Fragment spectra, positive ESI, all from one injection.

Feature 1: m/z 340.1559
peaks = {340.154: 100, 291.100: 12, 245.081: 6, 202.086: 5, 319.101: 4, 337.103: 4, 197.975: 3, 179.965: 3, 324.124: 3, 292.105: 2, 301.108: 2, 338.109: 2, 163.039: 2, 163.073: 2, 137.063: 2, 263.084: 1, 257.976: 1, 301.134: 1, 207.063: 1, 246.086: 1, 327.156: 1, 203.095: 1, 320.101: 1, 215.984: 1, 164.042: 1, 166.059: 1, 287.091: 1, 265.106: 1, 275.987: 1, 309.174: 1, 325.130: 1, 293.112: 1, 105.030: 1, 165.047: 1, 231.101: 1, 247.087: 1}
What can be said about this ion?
Tentative composition C20H22NO4+. A better scan would help confirm this. RT 341 s.

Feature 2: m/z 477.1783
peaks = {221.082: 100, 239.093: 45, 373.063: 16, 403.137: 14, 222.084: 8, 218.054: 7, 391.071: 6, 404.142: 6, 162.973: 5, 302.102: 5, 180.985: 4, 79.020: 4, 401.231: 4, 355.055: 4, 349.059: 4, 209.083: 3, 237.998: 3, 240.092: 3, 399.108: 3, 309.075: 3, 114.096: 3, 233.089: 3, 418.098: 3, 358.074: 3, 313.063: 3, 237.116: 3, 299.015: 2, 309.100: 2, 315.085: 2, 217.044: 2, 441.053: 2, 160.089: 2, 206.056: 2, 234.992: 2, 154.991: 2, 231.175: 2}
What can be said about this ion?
The ion is C24H29O10+. A better scan would help confirm this. RT 346 s.

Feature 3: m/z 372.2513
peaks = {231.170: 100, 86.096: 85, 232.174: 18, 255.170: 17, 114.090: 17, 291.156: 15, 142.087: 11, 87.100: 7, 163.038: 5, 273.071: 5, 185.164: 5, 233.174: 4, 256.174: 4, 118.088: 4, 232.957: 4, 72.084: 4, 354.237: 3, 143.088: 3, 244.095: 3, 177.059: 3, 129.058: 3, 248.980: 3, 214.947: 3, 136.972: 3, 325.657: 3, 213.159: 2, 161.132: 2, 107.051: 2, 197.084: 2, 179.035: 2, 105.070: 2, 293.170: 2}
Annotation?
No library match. Ranked ion formulas (unconfirmed): C18H34N3O5+, score 0.10. Small ions: 142.087 C7H12NO2+, 86.096 C5H12N+. Often a marker: 86.096 (leucine or isoleucine immonium); isomers are possible. RT 373 s.

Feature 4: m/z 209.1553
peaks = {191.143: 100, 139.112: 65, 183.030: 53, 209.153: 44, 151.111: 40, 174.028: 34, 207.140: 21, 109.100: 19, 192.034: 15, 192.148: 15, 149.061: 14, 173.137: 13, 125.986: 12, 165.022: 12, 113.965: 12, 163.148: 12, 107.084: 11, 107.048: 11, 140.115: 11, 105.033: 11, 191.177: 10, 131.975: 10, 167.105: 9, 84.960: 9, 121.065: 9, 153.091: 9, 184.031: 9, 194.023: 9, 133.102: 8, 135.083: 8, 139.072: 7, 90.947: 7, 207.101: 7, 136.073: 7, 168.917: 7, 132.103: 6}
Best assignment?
C13H21O2+; most likely C13H20O2 as [M+H]+. No structure assigned. RT 357 s.

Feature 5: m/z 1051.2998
peaks = {309.097: (100, "C15H17O7+"), 147.044: (83, "C9H7O2+"), 303.050: (52, "C15H11O7+"), 441.138: (17, "C20H25O11+"), 145.050: (15, "C6H9O4+"), 310.100: 15, 304.054: 10, 291.087: (10, "C15H15O6+"), 165.056: 9, 85.029: (8, "C4H5O2+"), 279.087: (8, "C14H15O6+"), 127.039: (8, "C6H7O3+"), 148.047: 7, 279.101: (7, "C18H15O3+"), 163.059: (5, "C6H11O5+"), 129.054: 5, 133.050: (5, "C5H9O4+"), 179.056: 4, 225.078: 4, 455.152: 4, 311.107: 4, 261.077: 3, 115.038: 3, 119.050: 3, 97.029: 3, 442.143: 3, 293.099: 3, 243.088: 2, 292.092: 2, 587.193: 2}
What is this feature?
C47H55O27+; most likely C47H54O27 as [M+H]+. No structure assigned. Likely class: Flavonoids. Confidence 0.96. RT 337 s.
Candidates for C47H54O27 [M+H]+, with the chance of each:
0.11 Camelliquercetiside A, CC1OC(OCC2OC(Oc3c(-c4ccc(O)c(O)c4)oc4cc(O)cc(O)c4c3=O)C(OC(=O)C=Cc3ccc(O)cc3)C(OC3OCC(O)C(O)C3O)C2O)C(O)C(OC2OC(CO)C(O)C(O)C2O)C1O
0.89 not listed

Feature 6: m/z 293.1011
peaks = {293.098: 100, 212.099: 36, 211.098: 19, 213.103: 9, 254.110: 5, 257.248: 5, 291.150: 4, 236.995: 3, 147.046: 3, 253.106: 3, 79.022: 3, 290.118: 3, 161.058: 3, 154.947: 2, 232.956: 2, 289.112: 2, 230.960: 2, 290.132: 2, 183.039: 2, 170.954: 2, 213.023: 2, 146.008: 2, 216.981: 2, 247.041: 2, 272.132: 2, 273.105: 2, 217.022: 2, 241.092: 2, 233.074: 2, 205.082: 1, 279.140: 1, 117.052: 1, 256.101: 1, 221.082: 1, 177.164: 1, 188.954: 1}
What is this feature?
The ion is C13H18NaO6+. This ion alone may not settle the call. RT 347 s.

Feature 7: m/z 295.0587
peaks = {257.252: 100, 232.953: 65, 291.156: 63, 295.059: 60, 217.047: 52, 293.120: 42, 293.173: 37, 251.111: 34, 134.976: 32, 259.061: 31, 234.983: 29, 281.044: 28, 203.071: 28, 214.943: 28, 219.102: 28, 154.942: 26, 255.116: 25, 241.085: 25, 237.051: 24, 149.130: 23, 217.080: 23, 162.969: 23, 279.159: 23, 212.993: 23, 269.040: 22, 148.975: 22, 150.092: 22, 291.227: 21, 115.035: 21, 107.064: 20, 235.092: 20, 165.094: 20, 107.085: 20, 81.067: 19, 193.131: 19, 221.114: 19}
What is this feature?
The ion is C15H12NaO5+. This ion alone may not settle the call. Some main peaks are unassigned, so the spectrum may be mixed. RT 359 s.

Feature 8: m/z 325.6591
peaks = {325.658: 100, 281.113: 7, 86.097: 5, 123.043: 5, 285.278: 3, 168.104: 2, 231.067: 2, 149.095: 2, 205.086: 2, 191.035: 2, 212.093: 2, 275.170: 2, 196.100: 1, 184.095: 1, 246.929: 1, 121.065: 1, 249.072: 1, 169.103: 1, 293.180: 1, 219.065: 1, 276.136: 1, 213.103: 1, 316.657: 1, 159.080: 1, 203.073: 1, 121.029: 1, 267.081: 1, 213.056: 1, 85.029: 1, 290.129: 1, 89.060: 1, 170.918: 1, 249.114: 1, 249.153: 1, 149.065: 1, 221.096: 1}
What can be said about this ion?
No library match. No confident formula. Small ions: 121.065 C8H9O+, 89.060 C4H9O2+, 86.097 C5H12N+, 85.029 C4H5O2+. Often a marker: 89.060 (polyethylene glycol unit), 86.097 (leucine or isoleucine immonium); isomers are possible. RT 368 s.

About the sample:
Instrument: Maxis II HD Bruker q-TOF
Material: NIH natural products library plate 15
Method: filtering window 9 Da
Project: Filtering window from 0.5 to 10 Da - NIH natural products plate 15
Keywords: Spectral libraries, Filtering windows, NIH
